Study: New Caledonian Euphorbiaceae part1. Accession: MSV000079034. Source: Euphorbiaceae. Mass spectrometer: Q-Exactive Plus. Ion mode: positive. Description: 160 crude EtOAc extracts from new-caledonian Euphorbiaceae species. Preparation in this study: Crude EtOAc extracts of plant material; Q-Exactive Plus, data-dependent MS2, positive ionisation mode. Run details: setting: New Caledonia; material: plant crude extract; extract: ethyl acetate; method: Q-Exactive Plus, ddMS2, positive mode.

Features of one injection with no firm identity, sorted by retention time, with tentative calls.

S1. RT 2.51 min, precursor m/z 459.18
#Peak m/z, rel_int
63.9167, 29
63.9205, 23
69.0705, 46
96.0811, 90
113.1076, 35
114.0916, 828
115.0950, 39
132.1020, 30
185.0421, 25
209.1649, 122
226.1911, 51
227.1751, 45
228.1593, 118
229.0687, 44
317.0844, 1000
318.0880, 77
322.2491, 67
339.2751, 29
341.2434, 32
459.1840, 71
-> Fragments with one fitting formula: 114.0916 C6H12NO+, 96.0811 C6H10N+. No confident formula. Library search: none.

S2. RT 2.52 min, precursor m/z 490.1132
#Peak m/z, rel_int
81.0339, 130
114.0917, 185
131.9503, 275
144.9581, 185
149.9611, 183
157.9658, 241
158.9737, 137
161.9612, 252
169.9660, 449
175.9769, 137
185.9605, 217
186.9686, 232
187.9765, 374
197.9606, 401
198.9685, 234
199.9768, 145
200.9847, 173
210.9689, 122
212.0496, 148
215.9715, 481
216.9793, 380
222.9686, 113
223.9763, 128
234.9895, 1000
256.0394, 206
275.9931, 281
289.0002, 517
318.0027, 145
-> Probably not a sample metabolite as such: iron adduct ion, FeC17H28N3O10+.

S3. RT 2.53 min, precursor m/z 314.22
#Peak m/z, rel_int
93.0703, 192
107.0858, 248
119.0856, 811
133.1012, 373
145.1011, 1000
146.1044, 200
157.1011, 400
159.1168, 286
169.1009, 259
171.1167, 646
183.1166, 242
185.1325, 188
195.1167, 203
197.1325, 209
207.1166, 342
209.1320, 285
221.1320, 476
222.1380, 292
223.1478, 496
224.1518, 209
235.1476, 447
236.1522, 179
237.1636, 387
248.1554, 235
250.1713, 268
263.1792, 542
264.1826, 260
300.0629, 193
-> Ion formula probably C21H29O2+. The selected precursor is its M+1 isotope peak.

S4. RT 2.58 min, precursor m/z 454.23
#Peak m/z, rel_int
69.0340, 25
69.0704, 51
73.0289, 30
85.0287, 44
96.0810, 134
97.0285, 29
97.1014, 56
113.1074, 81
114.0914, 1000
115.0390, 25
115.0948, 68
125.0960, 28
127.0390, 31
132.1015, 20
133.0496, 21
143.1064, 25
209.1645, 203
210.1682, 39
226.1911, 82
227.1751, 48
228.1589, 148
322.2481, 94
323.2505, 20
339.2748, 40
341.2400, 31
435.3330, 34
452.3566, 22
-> Fragments with one fitting formula: 114.0914 C6H12NO+, 113.1074 C6H13N2+, 97.1014 C7H13+, 96.0810 C6H10N+, 69.0704 C5H9+. No confident formula. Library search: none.

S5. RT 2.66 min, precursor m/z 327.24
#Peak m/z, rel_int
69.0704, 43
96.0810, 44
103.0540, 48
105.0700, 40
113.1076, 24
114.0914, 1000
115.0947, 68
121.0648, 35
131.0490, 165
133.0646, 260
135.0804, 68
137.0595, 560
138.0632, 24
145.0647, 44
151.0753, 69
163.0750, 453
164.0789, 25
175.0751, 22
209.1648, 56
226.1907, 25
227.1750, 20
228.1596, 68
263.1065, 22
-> Fragments with one fitting formula: 135.0804 C9H11O+, 114.0914 C6H12NO+. No confident formula. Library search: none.

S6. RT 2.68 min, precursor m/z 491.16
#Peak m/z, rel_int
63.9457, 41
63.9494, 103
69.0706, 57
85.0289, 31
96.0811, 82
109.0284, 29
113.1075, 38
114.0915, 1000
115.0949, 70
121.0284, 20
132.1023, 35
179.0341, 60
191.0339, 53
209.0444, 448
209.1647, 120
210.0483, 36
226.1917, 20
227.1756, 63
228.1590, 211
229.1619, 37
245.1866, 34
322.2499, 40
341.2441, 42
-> Fragments with one fitting formula: 114.0915 C6H12NO+, 96.0811 C6H10N+, 69.0706 C5H9+. No confident formula. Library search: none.

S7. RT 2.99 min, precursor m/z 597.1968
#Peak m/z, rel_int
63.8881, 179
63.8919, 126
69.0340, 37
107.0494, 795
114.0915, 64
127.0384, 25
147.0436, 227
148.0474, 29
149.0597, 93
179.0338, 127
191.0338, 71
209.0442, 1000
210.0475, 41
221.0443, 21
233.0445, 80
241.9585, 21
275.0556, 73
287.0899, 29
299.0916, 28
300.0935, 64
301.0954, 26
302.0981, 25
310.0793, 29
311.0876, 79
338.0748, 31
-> Fragments with one fitting formula: 114.0915 C6H12NO+, 107.0494 C7H7O+. No confident formula. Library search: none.

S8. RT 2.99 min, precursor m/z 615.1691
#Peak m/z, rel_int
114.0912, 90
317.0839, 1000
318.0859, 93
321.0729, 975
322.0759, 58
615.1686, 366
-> Fragments with one fitting formula: 114.0912 C6H12NO+. No confident formula. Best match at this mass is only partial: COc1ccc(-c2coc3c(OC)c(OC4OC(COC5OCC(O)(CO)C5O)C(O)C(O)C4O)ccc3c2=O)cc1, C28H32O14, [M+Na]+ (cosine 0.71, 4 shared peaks).

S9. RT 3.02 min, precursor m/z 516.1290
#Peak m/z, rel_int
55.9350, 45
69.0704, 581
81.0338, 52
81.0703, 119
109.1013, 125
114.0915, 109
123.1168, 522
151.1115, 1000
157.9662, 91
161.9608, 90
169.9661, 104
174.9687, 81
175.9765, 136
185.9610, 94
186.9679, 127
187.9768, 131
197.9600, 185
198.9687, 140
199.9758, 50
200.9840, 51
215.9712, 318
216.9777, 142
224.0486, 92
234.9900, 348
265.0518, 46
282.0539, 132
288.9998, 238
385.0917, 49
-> Fragments with one fitting formula: 114.0915 C6H12NO+, 109.1013 C8H13+, 81.0703 C6H9+, 81.0338 C5H5O+, 69.0704 C5H9+. No confident formula. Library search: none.

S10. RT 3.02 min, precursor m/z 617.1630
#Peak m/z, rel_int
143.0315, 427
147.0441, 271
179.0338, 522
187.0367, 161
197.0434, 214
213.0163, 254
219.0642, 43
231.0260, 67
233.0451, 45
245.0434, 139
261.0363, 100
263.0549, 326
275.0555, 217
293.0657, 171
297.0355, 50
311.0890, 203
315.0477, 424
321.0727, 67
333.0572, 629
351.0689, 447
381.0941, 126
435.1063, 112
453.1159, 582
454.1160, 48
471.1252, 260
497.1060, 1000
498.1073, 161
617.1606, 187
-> No confident formula. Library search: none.

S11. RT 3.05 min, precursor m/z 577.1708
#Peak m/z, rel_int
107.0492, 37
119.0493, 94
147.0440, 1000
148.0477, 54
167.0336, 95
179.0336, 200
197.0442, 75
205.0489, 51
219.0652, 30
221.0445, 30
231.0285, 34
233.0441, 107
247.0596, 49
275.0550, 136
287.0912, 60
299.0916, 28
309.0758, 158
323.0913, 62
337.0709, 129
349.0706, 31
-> No confident formula. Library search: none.

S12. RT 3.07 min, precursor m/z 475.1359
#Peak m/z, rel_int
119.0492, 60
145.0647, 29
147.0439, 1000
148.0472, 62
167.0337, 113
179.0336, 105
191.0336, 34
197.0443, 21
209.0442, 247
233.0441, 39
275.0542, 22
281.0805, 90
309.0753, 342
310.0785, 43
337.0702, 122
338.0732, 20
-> No confident formula. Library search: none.

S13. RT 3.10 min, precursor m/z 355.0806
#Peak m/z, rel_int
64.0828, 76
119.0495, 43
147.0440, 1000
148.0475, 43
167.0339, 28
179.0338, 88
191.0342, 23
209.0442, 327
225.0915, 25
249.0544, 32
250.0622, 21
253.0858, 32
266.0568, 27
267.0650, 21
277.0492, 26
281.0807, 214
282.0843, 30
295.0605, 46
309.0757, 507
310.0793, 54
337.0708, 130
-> No confident formula. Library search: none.

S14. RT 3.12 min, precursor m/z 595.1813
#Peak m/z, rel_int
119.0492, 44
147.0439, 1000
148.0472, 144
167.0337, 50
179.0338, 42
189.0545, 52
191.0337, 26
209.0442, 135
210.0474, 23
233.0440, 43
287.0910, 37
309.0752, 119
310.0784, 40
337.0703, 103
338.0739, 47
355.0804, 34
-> No confident formula. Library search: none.

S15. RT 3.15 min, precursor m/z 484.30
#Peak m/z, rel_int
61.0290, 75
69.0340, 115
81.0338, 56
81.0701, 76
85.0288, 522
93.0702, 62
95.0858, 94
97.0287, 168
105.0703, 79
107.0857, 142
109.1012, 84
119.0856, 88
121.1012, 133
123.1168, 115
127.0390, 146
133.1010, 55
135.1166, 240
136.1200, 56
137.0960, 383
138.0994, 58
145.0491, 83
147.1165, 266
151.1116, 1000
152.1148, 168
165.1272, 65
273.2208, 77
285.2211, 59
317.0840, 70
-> Ion formula probably C26H43O8+. The selected precursor is its M+1 isotope peak.

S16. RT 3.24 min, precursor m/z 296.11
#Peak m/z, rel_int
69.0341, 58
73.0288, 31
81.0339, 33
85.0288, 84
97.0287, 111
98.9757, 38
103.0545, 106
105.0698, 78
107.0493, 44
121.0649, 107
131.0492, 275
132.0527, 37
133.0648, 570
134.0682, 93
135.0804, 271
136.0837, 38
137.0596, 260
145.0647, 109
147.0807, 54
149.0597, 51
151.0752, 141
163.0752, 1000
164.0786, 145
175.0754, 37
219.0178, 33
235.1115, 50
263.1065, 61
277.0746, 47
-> Fragments with one fitting formula: 135.0804 C9H11O+, 121.0649 C8H9O+, 105.0698 C8H9+, 103.0545 C8H7+, 97.0287 C5H5O2+, 85.0288 C4H5O2+, 69.0341 C4H5O+. No confident formula. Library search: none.

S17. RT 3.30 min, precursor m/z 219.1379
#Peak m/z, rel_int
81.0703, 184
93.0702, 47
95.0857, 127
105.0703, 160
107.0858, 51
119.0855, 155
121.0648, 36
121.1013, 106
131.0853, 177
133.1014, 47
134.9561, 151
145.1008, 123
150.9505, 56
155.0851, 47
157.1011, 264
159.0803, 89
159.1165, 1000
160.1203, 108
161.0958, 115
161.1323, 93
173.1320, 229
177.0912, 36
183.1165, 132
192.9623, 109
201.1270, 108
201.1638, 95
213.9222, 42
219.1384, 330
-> Fragments with one fitting formula: 173.1320 C13H17+, 161.1323 C12H17+, 157.1011 C12H13+, 131.0853 C10H11+, 119.0855 C9H11+, 107.0858 C8H11+, 105.0703 C8H9+, 95.0857 C7H11+, 81.0703 C6H9+. No confident formula. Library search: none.

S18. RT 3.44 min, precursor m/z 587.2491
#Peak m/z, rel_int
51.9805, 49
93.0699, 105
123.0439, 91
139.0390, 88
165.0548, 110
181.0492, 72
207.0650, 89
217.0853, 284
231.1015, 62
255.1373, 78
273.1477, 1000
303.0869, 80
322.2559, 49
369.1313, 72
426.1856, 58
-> Fragments with one fitting formula: 139.0390 C7H7O3+, 123.0439 C7H7O2+, 93.0699 C7H9+. No confident formula. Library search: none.

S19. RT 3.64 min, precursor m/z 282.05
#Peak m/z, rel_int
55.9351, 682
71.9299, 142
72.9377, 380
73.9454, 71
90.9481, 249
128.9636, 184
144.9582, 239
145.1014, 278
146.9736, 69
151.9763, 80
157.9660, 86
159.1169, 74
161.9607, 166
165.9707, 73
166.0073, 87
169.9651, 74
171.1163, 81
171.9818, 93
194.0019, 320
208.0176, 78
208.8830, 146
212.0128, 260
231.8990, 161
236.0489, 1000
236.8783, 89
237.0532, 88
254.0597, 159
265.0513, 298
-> No confident formula. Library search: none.
